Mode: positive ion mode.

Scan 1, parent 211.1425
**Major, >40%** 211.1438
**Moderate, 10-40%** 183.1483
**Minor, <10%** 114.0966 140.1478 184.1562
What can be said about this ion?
Tentative composition C11H19N2O2+. Retention 417 s.

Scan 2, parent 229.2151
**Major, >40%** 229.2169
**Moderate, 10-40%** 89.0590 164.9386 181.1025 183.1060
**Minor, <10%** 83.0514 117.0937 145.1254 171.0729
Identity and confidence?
Ion formula C14H29O2+; adduct and structure open. This scan alone may not settle the call. Retention 419 s.

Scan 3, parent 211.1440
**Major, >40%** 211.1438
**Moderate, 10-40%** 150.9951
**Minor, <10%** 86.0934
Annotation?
Tentative composition C11H19N2O2+. This scan alone may not settle the call. Retention 448 s.

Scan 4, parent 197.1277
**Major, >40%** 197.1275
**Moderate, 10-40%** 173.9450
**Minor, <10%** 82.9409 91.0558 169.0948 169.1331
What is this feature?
Tentative composition C10H17N2O2+. Retention 417 s.

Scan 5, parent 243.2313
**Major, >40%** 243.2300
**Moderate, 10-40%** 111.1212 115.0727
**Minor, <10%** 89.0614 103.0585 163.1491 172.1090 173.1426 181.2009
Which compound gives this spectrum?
Tentative composition C15H31O2+. This scan alone may not settle the call. Retention 440 s.

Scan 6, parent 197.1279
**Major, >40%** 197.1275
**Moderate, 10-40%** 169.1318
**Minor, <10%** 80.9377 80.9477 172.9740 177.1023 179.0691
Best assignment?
Tentative composition C10H17N2O2+. This scan alone may not settle the call. Retention 418 s.

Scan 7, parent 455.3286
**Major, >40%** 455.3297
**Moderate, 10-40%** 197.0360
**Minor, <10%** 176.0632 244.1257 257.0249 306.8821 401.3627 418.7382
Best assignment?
Tentative composition C24H48NaO6+. Another ion of the same compound would help confirm this. Retention 451 s.

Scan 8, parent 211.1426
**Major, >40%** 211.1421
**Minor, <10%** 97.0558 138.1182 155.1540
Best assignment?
Tentative composition C11H19N2O2+. This scan alone may not settle the call. Retention 438 s.

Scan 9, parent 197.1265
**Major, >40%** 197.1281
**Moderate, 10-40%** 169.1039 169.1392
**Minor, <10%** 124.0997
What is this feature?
Tentative composition C10H17N2O2+. This scan alone may not settle the call. Retention 453 s.

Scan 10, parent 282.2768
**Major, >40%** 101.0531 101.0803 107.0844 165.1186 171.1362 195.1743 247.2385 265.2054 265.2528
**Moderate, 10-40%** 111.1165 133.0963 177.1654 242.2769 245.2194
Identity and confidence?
Precursor loses NH3 to 265.2528, H2O + NH3 to 247.2385. Low-mass fragments fit 111.1165 C8H15+. Retention 438 s.

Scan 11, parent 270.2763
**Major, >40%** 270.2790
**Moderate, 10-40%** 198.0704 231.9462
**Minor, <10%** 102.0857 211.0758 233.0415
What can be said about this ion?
Tentative composition C17H36NO+. This scan alone may not settle the call. Retention 448 s.

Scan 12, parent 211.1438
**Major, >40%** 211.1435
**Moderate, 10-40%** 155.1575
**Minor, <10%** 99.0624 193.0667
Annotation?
Tentative composition C11H19N2O2+. This scan alone may not settle the call. Retention 451 s.

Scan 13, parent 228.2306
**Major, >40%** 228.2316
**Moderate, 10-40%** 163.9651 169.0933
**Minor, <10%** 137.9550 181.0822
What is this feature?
Tentative composition C14H30NO+. This scan alone may not settle the call. Retention 437 s.

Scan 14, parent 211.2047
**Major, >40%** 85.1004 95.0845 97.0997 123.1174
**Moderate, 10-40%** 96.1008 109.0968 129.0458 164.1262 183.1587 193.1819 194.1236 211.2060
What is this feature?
Tentative composition C14H27O+. Retention 421 s.
Annotated peaks: 211.2060 = C14H27O+ (precursor) | 123.1174 = C9H15+ (C5H12O lost) | 97.0997 = C7H13+ | 95.0845 = C7H11+ | 85.1004 = C6H13+

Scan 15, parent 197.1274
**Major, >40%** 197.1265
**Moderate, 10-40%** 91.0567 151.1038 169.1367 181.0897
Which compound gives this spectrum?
Tentative composition C10H17N2O2+. Retention 449 s.

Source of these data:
Organism: Staphylococcus lugdunensis
Acquired on: maXis
Sample metadata: setting: healthy human skin isolate; extract: methanol; material: bacterial culture supernatant extract; medium: Tryptic Soy Broth
Project: Staphylococcus healthy skin isolates
